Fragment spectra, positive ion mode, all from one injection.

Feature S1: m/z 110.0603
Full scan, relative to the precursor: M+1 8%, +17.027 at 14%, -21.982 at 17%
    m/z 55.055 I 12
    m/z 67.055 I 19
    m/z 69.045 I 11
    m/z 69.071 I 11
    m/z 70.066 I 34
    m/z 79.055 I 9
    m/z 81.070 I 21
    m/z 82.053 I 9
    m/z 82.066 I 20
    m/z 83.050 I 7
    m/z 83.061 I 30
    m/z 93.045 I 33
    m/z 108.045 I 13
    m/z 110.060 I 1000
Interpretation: Ion C6H8NO+, likely [M+H]+ of C6H7NO; structure open. RT = 3.4 min Energy setting: 30.

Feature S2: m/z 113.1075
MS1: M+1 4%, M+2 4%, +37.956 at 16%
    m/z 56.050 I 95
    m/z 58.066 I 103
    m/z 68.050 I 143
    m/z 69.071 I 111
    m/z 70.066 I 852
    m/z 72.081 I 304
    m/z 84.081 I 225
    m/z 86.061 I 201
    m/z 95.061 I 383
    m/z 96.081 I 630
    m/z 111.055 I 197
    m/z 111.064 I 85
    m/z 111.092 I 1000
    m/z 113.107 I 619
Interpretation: Ion formula C6H13N2+; adduct and structure open. Confidence 0.98. RT = 3.4 min Energy setting: 30.
Fragment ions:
- 56.050: C3H6N+ loss of C3H7N
- 58.066: C3H8N+ loss of C3H5N
- 68.050: C4H6N+ loss of C2H7N
- 69.071: C5H9+ loss of CH4N2
- 70.066: C4H8N+ loss of C2H5N
- 72.081: C4H10N+ loss of C2H3N
- 84.081: C5H10N+ loss of CH3N
- 96.081: C6H10N+ loss of NH3
- 113.107: precursor

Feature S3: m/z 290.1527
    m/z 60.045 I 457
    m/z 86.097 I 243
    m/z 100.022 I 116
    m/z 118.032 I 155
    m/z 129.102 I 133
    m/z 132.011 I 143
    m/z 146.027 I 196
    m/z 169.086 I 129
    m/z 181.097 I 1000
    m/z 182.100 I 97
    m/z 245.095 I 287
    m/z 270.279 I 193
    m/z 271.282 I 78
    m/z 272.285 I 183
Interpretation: Low-mass fragments fit 86.097 C5H12N+, 60.045 C2H6NO+. Candidate ion formulas, none certain: C12H24N3O3S+ (score 0.24, explains 82%). The spectrum may be mixed. RT = 3.4 min Energy setting: 30.

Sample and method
Source: Mus musculus gut microbiota
Acquired on: Thermo Q Exactive Orbitrap
This injection: method: HILIC positive mode; material: culture medium of fecal microbiota; time: 24 h; dose: 4 g/L; treatment: 13C-cellulose; matrix: Media
Dataset: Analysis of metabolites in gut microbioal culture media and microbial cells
